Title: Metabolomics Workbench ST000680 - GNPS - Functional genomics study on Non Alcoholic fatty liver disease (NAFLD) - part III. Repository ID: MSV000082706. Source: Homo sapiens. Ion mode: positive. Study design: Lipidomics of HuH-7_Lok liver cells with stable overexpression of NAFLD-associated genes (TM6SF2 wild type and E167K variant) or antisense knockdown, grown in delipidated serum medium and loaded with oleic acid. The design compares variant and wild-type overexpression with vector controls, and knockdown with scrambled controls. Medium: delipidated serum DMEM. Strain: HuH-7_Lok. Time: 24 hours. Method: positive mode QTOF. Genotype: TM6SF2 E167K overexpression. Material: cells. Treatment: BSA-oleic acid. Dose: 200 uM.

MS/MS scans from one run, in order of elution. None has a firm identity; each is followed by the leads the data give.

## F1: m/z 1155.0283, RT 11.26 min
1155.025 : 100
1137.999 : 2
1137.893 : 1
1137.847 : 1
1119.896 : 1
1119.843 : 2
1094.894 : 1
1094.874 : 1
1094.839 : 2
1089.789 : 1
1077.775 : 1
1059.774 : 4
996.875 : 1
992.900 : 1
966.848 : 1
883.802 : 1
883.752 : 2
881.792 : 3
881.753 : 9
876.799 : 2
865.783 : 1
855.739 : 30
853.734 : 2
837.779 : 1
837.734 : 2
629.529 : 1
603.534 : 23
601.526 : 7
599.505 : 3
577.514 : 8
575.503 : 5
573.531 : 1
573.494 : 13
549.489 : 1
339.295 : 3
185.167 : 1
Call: [M+NH4]+ of C73H132O8; a weak lead is CCCCCC=CCC=CCCCCCCCC(=O)OCC(COC(=O)CCCCCCCC=CCC=CCCCCC)OC(=O)CCCCCC(CCCCCCCCCCC)OC(=O)CCCCCCCCCCCCCCC or something close to it.

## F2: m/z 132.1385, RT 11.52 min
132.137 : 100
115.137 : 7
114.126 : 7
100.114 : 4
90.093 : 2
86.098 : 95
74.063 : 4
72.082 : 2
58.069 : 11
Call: Ion formula probably C7H18NO+. This spectrum alone may not be enough to confirm it.

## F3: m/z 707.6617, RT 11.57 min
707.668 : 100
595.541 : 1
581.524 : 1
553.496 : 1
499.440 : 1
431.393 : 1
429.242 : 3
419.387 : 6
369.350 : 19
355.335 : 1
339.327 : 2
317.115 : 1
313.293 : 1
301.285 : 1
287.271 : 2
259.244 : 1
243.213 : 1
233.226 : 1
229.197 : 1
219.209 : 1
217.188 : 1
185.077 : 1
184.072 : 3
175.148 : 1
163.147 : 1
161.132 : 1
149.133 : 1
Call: Tentative formulas, best first: C44H87N2O4+, score 0.13. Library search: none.

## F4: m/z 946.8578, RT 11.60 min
946.857 : 100 <C63H112NO4+ (precursor)>
929.828 : 3 <C63H109O4+ loss of NH3>
673.596 : 4
649.591 : 7 <C45H77O2+>
647.574 : 51 <C45H75O2+>
623.575 : 15 <C43H75O2+>
621.559 : 1
605.539 : 4
604.537 : 4
603.528 : 2
369.352 : 4 <C27H45+>
367.335 : 1
365.319 : 20 <C27H41+>
Call: Ion formula probably C63H112NO4+. Confidence 0.53.
Candidates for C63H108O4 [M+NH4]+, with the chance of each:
0.15 CCCCCC=CCC=CCCCCCCCC(=O)OC(CC=CCCCCCCCC(=O)OC1CCC2(C)C(=CCC3C2CCC2(C)C(C(C)CCCC(C)C)CCC32)C1)CCCCCC (in silico)
0.85 something else

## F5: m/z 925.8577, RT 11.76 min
925.847 : 100 <C61H113O5+ (precursor)>
922.881 : 1
908.856 : 2 <C61H112O4+•>
908.798 : 2
908.764 : 2
782.562 : 1
656.553 : 1
652.634 : 1
652.601 : 5
652.547 : 1
651.627 : 1 <C42H83O4+>
651.609 : 3 <C45H79O2+>
650.622 : 1
650.593 : 1
643.538 : 1
628.545 : 1 <C41H72O4+•>
626.583 : 10
626.505 : 2
625.615 : 1 <C40H81O4+>
625.584 : 9
625.479 : 2
624.570 : 5
604.567 : 1
604.537 : 3
603.530 : 3
602.528 : 3 <C39H70O4+•>
602.498 : 1
601.529 : 1
601.512 : 1
578.521 : 1
371.361 : 1
369.353 : 2 <C27H45+>
368.335 : 1
367.353 : 1
339.286 : 1
203.179 : 1 <C15H23+>
Call: Ion formula probably C61H113O5+. Confidence 0.76.

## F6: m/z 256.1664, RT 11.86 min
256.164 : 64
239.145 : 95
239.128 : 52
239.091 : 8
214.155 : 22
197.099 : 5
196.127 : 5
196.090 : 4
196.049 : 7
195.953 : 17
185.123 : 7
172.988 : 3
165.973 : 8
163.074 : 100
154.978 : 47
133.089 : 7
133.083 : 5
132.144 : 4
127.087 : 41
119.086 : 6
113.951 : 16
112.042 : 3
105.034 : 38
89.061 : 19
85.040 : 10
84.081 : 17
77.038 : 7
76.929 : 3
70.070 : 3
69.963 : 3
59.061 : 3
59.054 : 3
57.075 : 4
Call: Precursor loses C2H2O to 214.155. By mass alone: 119.086 C9H11+, 85.040 C3H5N2O+, 84.081 C5H10N+, 77.038 C6H5+. Often a marker: 84.081 (lysine or pipecolate immonium); isomers are possible. No formula scored well. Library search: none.
